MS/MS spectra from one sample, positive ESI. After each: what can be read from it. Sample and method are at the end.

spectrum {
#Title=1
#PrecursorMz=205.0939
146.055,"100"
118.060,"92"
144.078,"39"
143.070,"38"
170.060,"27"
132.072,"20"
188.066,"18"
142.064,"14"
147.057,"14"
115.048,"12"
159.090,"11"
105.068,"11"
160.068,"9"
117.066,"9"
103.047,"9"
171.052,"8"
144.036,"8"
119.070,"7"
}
The ion is C11H13N2O2+. A better scan would help confirm this. Much of the strong signal is not assigned to this ion. Retention time: 47 s.

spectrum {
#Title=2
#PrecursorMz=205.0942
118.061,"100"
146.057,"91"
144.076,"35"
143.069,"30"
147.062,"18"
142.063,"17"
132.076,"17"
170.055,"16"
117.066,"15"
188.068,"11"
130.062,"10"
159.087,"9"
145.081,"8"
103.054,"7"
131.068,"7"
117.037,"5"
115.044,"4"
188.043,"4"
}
Mass differences fit NH3 to 188.068, C2H5NO2 to 130.062. Retention time: 49 s.

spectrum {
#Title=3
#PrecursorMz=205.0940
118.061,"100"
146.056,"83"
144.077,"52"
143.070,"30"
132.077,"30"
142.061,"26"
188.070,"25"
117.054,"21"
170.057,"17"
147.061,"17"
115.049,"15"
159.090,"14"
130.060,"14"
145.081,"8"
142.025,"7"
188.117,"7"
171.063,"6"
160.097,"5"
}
Best ion formula, uncertain: C11H13N2O2+. A better scan would help confirm this. Much of the strong signal is not assigned to this ion. Retention time: 52 s.

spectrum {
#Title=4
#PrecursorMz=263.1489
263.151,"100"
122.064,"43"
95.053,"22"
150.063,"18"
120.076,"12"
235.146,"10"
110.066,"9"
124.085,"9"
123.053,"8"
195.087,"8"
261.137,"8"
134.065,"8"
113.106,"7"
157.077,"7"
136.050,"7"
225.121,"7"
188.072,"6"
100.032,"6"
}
Mass differences fit C5H8 to 195.087. Low-mass fragments fit 113.106 C6H13N2+. Retention time: 52 s.

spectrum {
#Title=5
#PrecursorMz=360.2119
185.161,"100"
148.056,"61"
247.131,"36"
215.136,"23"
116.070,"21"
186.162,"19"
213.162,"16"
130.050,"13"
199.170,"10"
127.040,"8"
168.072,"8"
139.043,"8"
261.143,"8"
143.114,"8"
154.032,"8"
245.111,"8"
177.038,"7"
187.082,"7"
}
Ion C16H30N3O6+, likely [M+H]+ of C16H29N3O6; structure open. Much of the strong signal is not assigned to this ion. Retention time: 53 s.

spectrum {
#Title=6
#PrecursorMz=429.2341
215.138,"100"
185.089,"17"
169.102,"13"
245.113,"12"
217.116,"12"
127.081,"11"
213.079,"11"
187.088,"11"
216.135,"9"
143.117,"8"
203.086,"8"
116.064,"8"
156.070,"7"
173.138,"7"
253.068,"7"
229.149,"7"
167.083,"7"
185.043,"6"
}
Ion C19H33N4O7+, likely [M+H]+ of C19H32N4O7; structure open. A better scan would help confirm this. Estimated probability 0.73. Retention time: 66 s.
Chance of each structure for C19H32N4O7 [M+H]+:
- CC(C)C(N)C(=O)NC(CC(=O)O)C(=O)N1CCCC1C(=O)NC(C(=O)O)C(C)C (in silico) 10%
- not listed 90%
Annotated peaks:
- 253.068 C12H13O6+
- 245.113 C10H17N2O5+
- 217.116 C9H17N2O4+
- 216.135 C9H18N3O3+
- 215.138 C10H19N2O3+
- 203.086 C16H11+
- 187.088 C11H11N2O+
- 173.138 C7H17N4O+
- 169.102 C13H13+
- 167.083 C8H11N2O2+
- 143.117 C7H15N2O+

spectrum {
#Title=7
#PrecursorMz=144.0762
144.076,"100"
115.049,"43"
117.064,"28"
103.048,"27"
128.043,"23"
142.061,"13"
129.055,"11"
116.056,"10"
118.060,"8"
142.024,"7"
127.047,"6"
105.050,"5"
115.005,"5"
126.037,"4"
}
Candidate ion formulas, none certain: C5H10N3O2+ (score 0.91, explains 58%). The first would be C5H9N3O2 as [M+H]+. Under C5H10N3O2+: fragment formulas: 118.060 C3H8N3O2+, 117.064 C4H9N2O2+, 115.049 C4H7N2O2+, 103.048 C3H7N2O2+. Retention time: 73 s.

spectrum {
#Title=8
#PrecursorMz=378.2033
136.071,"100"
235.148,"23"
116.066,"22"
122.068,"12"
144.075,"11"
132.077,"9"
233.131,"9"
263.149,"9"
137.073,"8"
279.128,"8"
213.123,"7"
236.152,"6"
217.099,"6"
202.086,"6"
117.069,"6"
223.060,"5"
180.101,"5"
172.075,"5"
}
Best ion formula, uncertain: C19H28N3O5+. Estimated probability 0.59. Retention time: 74 s.
Chance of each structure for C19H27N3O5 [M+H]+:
- Val-Tyr-Pro, CC(C)C(N)C(=O)NC(Cc1ccc(O)cc1)C(=O)N1CCCC1C(=O)O 30%
- Tyr-Val-Pro, CC(C)C(NC(=O)C(N)Cc1ccc(O)cc1)C(=O)N1CCCC1C(=O)O 10%
- not listed 60%
Annotated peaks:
- 235.148 C18H19+
- 223.060 C11H11O5+
- 213.123 C10H17N2O3+
- 202.086 C12H12NO2+
- 180.101 C10H14NO2+
- 172.075 C11H10NO+
- 144.075 C5H10N3O2+
- 136.071 C3H10N3O3+
- 132.077 C4H10N3O2+

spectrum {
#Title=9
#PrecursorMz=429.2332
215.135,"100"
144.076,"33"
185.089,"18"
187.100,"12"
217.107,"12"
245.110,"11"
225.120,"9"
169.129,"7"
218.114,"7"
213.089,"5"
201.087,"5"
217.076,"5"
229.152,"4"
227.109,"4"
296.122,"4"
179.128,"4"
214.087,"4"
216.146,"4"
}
The ion is C19H33N4O7+. A better scan would help confirm this. Much of the strong signal is not assigned to this ion. Retention time: 92 s.

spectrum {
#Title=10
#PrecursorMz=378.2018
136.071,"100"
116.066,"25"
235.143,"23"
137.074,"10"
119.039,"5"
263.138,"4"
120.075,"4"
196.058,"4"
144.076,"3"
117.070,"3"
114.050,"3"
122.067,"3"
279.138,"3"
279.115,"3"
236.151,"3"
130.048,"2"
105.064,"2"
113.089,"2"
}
Likely Tyr-Val-Pro, CC(C)C(NC(=O)C(N)Cc1ccc(O)cc1)C(=O)N1CCCC1C(=O)O or a close isomer (C19H27N3O5, [M+H]+). Class: Carboxylic acids and derivatives. Estimated probability 0.76. Retention time: 94 s.
Chance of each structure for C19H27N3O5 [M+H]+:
- Tyr-Val-Pro, CC(C)C(NC(=O)C(N)Cc1ccc(O)cc1)C(=O)N1CCCC1C(=O)O 76%
- not listed 24%
Annotated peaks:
- 235.143 C13H19N2O2+
- 136.071 C3H10N3O3+

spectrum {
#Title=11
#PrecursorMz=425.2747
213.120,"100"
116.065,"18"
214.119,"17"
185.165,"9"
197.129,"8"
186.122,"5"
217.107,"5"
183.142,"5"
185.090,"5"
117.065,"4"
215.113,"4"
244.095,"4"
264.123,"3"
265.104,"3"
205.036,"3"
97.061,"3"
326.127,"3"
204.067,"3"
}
Ion C21H37N4O5+, likely [M+H]+ of C21H36N4O5; structure open. Class: Polypeptides. A better scan would help confirm this. Estimated probability 0.92. Retention time: 135 s.
Chance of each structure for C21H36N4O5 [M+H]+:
- CC(C)CC(N)C(=O)NC(C(=O)N1CCCC1C(=O)N1CCCC1C(=O)O)C(C)C 21%
- CCC(C)C(N)C(=O)NC(C(=O)N1CCCC1C(=O)N1CCCC1C(=O)O)C(C)C (in silico) 4%
- not listed 75%
Annotated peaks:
- 214.119 C9H16N3O3+
- 213.120 C5H17N4O5+
- 197.129 C10H17N2O2+
- 186.122 C8H16N3O2+
- 185.165 C10H21N2O+
- 185.090 C8H13N2O3+

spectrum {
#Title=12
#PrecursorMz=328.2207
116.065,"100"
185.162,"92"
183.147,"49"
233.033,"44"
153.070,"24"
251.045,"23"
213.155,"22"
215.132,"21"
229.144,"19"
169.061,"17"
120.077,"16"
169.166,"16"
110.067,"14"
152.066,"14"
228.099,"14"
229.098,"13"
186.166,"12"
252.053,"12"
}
The ion is C16H30N3O4+. A better scan would help confirm this. Retention time: 143 s.

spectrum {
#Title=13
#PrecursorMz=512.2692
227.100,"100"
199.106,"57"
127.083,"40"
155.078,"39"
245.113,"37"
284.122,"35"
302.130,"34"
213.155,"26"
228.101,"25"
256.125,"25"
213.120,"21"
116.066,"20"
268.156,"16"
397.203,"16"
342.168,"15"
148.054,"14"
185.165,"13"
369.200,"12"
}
Ion C23H38N5O8+, likely [M+H]+ of C23H37N5O8; structure open. Class: Polypeptides. A better scan would help confirm this. Estimated probability 0.89. Retention time: 145 s.
Annotated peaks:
- 302.130 C7H20N5O8+
- 256.125 C6H18N5O6+
- 245.113 C10H17N2O5+
- 213.120 C5H17N4O5+
- 185.165 C10H21N2O+

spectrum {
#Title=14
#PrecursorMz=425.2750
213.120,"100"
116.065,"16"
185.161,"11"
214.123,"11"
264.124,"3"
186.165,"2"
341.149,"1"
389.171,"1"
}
Ion C21H37N4O5+, likely [M+H]+ of C21H36N4O5; structure open. Class: Polypeptides. A better scan would help confirm this. Estimated probability 0.93. Retention time: 148 s.
Chance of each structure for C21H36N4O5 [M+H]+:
- CC(C)CC(N)C(=O)NC(C(=O)N1CCCC1C(=O)N1CCCC1C(=O)O)C(C)C 21%
- CCC(C)C(N)C(=O)NC(C(=O)N1CCCC1C(=O)N1CCCC1C(=O)O)C(C)C (in silico) 4%
- not listed 75%
Annotated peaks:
- 213.120 C5H17N4O5+

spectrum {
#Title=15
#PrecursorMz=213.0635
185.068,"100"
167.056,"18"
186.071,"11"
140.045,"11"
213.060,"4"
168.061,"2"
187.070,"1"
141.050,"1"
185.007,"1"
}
Best ion formula, uncertain: C12H9N2O2+. A better scan would help confirm this. Retention time: 150 s.

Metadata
Source given for the study: animalia
Acquired on: maXis
Preparation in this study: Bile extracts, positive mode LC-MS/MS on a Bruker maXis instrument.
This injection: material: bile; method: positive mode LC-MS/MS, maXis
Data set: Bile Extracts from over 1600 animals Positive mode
Keywords: Bile Acids, Animals, Bile Salts
MassIVE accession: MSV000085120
